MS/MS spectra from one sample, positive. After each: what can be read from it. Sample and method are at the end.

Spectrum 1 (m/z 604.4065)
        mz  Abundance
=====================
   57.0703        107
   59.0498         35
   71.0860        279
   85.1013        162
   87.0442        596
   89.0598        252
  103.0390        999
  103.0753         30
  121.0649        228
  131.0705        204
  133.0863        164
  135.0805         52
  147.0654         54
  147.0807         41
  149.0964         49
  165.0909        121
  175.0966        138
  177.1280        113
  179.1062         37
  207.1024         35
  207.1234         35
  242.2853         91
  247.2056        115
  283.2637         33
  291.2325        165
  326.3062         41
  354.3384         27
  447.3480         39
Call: Tentatively CCCCCCCCCc1ccc(OCCOCCOCCOCCOCCOCCOCCOCC(=O)O)cc1 or a related isomer (C31H54O10, [M+NH4]+). It comes off at 2.6 min.
Ranked candidates for C31H54O10 [M+NH4]+: CCCCCCCCCc1ccc(OCCOCCOCCOCCOCCOCCOCCOCC(=O)O)cc1 22%; CCC(C)CCC(CC)c1ccc(OCCOCCOCCOCCOCCOCCOCCOCC(=O)O)cc1 5%; CCCCCCC(C)(C)c1ccc(OCCOCCOCCOCCOCCOCCOCCOCC(=O)O)cc1 (in silico) 3%; none of these 70%

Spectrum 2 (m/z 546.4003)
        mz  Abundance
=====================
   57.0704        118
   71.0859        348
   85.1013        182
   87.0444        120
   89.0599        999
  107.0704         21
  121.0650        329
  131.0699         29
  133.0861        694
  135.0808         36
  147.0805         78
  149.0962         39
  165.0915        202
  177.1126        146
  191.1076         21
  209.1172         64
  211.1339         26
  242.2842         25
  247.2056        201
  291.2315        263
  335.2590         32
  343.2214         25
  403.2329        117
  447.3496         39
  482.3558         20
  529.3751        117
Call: Precursor loses NH3 to 529.3751. Peaks explained: 291.2315 C19H31O2+, 247.2056 C17H27O+, 165.0915 C10H13O2+, 121.0650 C8H9O+, 85.1013 C6H13+, 71.0859 C5H11+. Tentatively CCCCCCCCCc1ccc(OCCOCCOCCOCCOCCOCCOCCO)cc1 or a related isomer (C29H52O8, [M+NH4]+). Likely class: Benzene and substituted derivatives. It comes off at 2.6 min.
Ranked candidates for C29H52O8 [M+NH4]+: CCCCCCCCCc1ccc(OCCOCCOCCOCCOCCOCCOCCO)cc1 22%; CCCCCCC(C)(C)c1ccc(OCCOCCOCCOCCOCCOCCOCCO)cc1 18%; none of these 60%

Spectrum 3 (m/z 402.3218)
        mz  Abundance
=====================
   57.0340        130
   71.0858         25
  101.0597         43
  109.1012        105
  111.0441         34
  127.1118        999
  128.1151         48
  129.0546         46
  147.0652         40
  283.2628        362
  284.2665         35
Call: Assigned ions: 283.2628 C18H35O2+, 127.1118 C8H15O+, 109.1012 C8H13+, 57.0340 C3H5O+. Likely formula C22H40O5 ([M+NH4]+, ion C22H44NO5+). It comes off at 2.7 min.

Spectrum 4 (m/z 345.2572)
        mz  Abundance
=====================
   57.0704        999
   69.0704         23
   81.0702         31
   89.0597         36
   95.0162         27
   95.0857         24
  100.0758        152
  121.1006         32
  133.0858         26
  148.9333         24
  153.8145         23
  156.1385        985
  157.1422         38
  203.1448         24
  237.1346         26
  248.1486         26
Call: Likely formula C17H33N3O4 ([M+H]+, ion C17H34N3O4+). The selected precursor is its M+1 isotope peak. It comes off at 2.7 min.

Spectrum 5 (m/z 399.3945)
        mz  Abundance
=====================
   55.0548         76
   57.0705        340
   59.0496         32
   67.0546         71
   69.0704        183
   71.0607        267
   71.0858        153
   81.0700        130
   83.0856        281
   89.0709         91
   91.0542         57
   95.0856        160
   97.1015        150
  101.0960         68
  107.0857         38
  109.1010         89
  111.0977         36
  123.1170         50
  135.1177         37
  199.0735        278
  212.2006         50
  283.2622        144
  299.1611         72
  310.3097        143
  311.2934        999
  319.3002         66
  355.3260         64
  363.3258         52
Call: Ion formula probably C24H51N2O2+. It comes off at 2.8 min.

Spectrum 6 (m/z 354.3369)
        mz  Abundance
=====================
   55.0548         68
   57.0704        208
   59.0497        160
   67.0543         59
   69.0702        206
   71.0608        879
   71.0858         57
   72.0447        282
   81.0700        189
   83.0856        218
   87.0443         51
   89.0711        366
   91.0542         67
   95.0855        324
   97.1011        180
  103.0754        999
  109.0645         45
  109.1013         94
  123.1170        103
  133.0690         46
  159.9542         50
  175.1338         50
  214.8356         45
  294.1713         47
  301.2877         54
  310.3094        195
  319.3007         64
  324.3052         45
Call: Ion formula C22H44NO2+; adduct and structure open. A better scan would help confirm this. It comes off at 2.8 min.

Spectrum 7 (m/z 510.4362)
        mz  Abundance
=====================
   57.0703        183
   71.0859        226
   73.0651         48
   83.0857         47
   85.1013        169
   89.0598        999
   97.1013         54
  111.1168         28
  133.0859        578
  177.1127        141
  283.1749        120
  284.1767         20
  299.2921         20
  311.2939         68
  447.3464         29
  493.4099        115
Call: Precursor loses NH3 to 493.4099. Assigned ions: 85.1013 C6H13+, 71.0859 C5H11+, 57.0703 C4H9+. Tentatively CCCCCCCCCCCCCCCOCCOCCOCCOCCOCCOCCO or a related isomer (C27H56O7, [M+NH4]+). Likely class: Organooxygen compounds. It comes off at 2.9 min.
Ranked candidates for C27H56O7 [M+NH4]+: CCCCCCCCCCCCCCCOCCOCCOCCOCCOCCOCCO 34%; none of these 66%

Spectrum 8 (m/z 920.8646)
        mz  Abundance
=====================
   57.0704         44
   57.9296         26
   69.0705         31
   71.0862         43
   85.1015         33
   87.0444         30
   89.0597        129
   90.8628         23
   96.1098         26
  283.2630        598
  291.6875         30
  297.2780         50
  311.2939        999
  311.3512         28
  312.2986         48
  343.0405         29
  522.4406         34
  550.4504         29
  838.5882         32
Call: Ion formula probably C58H114NO6+. It comes off at 2.9 min.
